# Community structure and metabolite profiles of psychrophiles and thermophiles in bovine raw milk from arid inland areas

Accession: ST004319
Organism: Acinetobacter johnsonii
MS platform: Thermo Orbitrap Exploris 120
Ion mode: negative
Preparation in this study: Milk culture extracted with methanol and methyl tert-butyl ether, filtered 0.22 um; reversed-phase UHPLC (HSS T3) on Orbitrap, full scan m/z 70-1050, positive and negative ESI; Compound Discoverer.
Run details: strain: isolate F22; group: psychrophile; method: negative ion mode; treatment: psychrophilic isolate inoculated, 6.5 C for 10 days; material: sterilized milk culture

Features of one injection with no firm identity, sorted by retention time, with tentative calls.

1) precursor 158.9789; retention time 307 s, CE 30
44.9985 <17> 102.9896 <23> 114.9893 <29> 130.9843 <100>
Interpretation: Probably not a sample metabolite as such: magnesium adduct ion, MgC3H3O6-. Confidence 0.86.

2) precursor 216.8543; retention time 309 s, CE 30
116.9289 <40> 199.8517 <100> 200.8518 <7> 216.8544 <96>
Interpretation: Reads as inorganic or metal-containing ion. Confidence 0.80.

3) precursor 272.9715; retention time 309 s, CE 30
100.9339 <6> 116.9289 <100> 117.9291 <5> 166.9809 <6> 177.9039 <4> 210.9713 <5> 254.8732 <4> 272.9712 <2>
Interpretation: Reads as inorganic or metal-containing ion. Confidence 0.80. The spectrum may be mixed.

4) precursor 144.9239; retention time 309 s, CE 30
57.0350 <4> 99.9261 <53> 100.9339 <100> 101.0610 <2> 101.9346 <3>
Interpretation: Reads as inorganic or metal-containing ion. Confidence 0.80.

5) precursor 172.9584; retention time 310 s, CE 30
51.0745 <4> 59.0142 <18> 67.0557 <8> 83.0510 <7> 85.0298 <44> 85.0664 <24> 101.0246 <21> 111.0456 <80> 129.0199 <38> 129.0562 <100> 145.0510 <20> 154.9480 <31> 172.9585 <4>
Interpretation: Mass differences fit H2O to 154.9480. No formula scored well. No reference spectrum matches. The spectrum may be mixed.

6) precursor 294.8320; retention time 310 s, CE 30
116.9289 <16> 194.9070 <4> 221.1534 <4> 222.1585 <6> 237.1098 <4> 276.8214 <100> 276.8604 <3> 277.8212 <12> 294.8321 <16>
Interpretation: Reads as inorganic or metal-containing ion. Confidence 0.80.

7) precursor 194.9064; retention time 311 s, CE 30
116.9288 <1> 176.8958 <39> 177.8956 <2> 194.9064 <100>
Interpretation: Reads as inorganic or metal-containing ion. Confidence 0.80.

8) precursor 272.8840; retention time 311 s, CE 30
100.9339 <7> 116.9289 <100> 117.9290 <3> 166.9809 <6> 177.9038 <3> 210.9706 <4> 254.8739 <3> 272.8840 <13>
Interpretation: Reads as inorganic or metal-containing ion. Confidence 0.80. The spectrum may be mixed.

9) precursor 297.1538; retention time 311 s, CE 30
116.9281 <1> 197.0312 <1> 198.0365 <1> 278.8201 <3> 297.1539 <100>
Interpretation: Best ion formula, uncertain: C16H25O3S-. A better scan would help confirm this.

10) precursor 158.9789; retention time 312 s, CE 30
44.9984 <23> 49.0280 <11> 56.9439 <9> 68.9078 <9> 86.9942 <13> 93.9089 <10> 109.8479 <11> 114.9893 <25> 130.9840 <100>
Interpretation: Probably not a sample metabolite as such: magnesium adduct ion, MgC3H3O6-. Confidence 0.70.

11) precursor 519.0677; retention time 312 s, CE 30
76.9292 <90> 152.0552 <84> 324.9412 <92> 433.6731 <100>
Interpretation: Reads as inorganic or metal-containing ion. Confidence 0.65.

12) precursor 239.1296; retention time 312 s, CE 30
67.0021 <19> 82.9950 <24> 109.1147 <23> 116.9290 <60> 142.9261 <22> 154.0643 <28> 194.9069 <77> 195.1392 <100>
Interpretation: Best ion formula, uncertain: C13H19O4-. Some main peaks are unassigned, so the spectrum may be mixed. The spectrum may be mixed.

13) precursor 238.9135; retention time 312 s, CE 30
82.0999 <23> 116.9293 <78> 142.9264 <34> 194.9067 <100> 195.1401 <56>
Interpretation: Reads as inorganic or metal-containing ion. Confidence 0.80. The spectrum may be mixed.

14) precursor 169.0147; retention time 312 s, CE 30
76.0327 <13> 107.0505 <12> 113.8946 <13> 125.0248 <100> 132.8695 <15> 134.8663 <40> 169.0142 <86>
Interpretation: Tentatively Gallic acid, O=C(O)c1cc(O)c(O)c(O)c1 (C7H6O5, [M-H]-). Confidence 0.51.
Chance of each structure for C7H6O5 [M-H]-: Gallic acid, O=C(O)c1cc(O)c(O)c(O)c1, p=51%; Phloroglucinol carboxylic acid, O=C(O)c1c(O)cc(O)cc1O, p=8%; not listed, p=41%
Peaks: 125.0248: C6H5O3- loss of CO2; 169.0142: C7H5O5- precursor

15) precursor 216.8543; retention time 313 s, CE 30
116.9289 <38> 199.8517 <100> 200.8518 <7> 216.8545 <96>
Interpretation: Reads as inorganic or metal-containing ion. Confidence 0.80.

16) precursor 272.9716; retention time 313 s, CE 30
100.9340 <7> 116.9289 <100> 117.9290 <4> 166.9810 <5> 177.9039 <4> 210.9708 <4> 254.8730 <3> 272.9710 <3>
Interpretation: Reads as inorganic or metal-containing ion. Confidence 0.80. The spectrum may be mixed.

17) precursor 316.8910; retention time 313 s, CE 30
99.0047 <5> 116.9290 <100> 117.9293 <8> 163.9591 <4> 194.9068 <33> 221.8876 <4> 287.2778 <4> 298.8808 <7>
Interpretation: Reads as inorganic or metal-containing ion. Confidence 0.80.

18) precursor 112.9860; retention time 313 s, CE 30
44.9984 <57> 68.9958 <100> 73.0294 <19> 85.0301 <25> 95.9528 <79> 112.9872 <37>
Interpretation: Tentatively Trifluoroacetic acid, O=C(O)C(F)(F)F (C2HF3O2, [M-H]-).

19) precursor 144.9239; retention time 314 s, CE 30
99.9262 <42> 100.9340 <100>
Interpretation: Reads as inorganic or metal-containing ion. A better scan would help confirm this. Confidence 0.78.
